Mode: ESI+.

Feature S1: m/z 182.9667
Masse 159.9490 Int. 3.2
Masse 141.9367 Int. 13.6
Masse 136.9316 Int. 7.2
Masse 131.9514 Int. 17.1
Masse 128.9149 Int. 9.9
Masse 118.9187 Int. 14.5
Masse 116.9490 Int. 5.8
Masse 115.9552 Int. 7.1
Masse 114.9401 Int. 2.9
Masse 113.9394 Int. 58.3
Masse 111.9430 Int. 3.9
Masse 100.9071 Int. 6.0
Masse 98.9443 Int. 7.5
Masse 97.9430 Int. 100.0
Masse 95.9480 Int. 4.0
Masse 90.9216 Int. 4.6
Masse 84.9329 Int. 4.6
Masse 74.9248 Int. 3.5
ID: Likely inorganic or metal-containing ion. Confidence 0.80. Elutes at 579 s.

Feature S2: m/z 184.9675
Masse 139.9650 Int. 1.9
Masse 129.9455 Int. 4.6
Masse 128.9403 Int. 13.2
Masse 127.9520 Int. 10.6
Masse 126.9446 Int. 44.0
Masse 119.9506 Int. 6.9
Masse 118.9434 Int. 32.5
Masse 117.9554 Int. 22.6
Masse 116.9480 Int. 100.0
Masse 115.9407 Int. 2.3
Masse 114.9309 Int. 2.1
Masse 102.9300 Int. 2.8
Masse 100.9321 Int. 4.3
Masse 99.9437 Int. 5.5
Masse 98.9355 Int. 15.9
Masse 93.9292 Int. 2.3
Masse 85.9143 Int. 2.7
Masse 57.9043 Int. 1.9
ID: Likely inorganic or metal-containing ion. Confidence 0.80. Elutes at 561 s.

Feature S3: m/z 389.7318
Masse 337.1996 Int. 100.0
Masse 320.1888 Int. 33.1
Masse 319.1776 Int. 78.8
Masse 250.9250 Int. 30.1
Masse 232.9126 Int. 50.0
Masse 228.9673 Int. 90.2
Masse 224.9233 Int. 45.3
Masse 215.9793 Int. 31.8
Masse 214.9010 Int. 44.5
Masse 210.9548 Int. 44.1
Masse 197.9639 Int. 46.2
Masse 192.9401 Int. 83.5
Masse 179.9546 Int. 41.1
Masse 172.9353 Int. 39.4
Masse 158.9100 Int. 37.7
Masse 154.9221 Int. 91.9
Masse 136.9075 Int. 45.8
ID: Likely inorganic or metal-containing ion. Confidence 0.80. Elutes at 568 s.

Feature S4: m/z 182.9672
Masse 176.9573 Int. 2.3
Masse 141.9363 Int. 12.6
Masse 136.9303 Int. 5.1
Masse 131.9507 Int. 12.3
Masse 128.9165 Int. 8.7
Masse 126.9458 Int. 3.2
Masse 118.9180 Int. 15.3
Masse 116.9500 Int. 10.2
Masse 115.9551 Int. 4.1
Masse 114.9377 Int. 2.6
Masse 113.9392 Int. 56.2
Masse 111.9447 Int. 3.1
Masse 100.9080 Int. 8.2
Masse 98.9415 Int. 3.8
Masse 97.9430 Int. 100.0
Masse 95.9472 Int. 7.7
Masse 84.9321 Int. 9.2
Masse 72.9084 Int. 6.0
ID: Likely inorganic or metal-containing ion. Confidence 0.80. Elutes at 585 s.

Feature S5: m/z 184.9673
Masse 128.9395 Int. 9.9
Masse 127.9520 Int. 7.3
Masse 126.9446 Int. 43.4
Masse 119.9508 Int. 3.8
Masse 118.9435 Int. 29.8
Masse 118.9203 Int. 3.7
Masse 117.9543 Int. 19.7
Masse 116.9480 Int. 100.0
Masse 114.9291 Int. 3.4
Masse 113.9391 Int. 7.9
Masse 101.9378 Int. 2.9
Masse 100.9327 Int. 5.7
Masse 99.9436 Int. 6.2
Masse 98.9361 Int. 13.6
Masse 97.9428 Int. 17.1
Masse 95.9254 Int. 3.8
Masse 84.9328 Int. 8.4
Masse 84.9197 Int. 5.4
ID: Likely inorganic or metal-containing ion. Confidence 0.80. Elutes at 564 s.

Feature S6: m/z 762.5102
Masse 762.5068 Int. 25.1 (C41H74NNaO8P+ precursor)
Masse 759.5751 Int. 13.4
Masse 720.4698 Int. 11.9 (C39H70NaO8P+•)
Masse 719.4700 Int. 13.9
Masse 622.4899 Int. 17.3
Masse 621.4868 Int. 33.7
Masse 600.5028 Int. 8.3
Masse 599.5066 Int. 17.7 (C39H67O4+)
Masse 578.5170 Int. 9.8
Masse 577.5162 Int. 25.0
Masse 576.5056 Int. 39.1
Masse 575.5026 Int. 100.0
Masse 313.2630 Int. 9.3
Masse 185.0587 Int. 15.1
Masse 184.0551 Int. 93.0
Masse 163.9885 Int. 55.6
Masse 120.9432 Int. 18.1
Masse 109.0753 Int. 7.5
ID: Ion formula probably C41H74NNaO8P+. This ion alone may not settle the call. Confidence 0.52. Elutes at 561 s.

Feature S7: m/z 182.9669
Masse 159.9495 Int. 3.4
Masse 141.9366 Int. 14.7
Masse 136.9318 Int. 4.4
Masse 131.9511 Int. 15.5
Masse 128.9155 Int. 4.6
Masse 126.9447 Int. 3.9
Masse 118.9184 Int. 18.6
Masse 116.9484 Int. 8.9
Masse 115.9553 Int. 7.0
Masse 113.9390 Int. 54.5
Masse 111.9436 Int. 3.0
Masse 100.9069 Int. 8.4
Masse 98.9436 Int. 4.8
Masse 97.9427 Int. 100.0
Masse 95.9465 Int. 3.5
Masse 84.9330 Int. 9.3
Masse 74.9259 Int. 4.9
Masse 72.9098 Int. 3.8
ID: Likely inorganic or metal-containing ion. Confidence 0.80. Elutes at 582 s.

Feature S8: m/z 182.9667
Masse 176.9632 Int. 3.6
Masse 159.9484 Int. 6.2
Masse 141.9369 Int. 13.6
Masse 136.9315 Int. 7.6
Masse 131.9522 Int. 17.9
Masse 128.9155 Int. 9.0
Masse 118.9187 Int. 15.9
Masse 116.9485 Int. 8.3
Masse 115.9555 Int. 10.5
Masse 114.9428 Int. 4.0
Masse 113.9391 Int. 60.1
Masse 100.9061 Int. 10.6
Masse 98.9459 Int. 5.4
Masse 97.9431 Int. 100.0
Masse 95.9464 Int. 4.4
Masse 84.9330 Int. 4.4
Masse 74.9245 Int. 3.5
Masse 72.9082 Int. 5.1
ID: Likely inorganic or metal-containing ion. Confidence 0.80. Elutes at 584 s.

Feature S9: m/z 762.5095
Masse 762.5056 Int. 59.9 (C41H74NNaO8P+ precursor)
Masse 759.5797 Int. 6.7
Masse 720.4704 Int. 16.3
Masse 719.4689 Int. 38.2
Masse 622.4883 Int. 31.7
Masse 621.4859 Int. 77.5
Masse 600.5058 Int. 16.4
Masse 599.5055 Int. 38.5 (C39H67O4+)
Masse 577.5153 Int. 19.8 (C35H70NaO4+)
Masse 576.5065 Int. 37.6
Masse 575.5032 Int. 86.8
Masse 500.3892 Int. 8.0
Masse 263.2235 Int. 9.4
Masse 239.2216 Int. 6.6
Masse 185.0598 Int. 11.5
Masse 184.0551 Int. 86.9
Masse 163.9885 Int. 100.0
Masse 120.9426 Int. 37.1
ID: Composition C41H74NNaO8P+; not identified further. Class: Glycerophospholipids. This ion alone may not settle the call. Confidence 0.92. Elutes at 559 s.

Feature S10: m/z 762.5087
Masse 762.5076 Int. 72.9 (C41H74NNaO8P+ precursor)
Masse 720.4684 Int. 18.5
Masse 719.4659 Int. 36.9 (C39H69NaO8P+ (C2H5N lost))
Masse 623.4914 Int. 7.5
Masse 622.4901 Int. 33.8
Masse 621.4854 Int. 82.3
Masse 600.5067 Int. 15.7
Masse 599.5024 Int. 43.0
Masse 577.5123 Int. 7.4
Masse 576.5064 Int. 15.1
Masse 575.5013 Int. 36.1
Masse 500.3930 Int. 6.4
Masse 439.2178 Int. 10.7
Masse 263.2252 Int. 6.7
Masse 185.0574 Int. 7.3
Masse 184.0552 Int. 39.7
Masse 163.9888 Int. 100.0
Masse 120.9426 Int. 34.8
ID: Probably PE 36:4, C41H74NO8P, as [M+Na]+. This ion alone may not settle the call. Confidence 0.85. Elutes at 556 s.

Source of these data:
Source: Tricholoma murrillianum
MS platform: impact HD
Study design: Wild mushroom fruiting bodies collected at a regional mushroom festival were profiled by untargeted LC-MS/MS to catalogue their metabolites. Samples are many different species with no treatment groups; blanks and QC runs are included.
Setting: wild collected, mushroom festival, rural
Extract: methanol
Material: mushroom fruiting body tissue
Project: Mount Pisgah Mushrooms 2019 Samples
MassIVE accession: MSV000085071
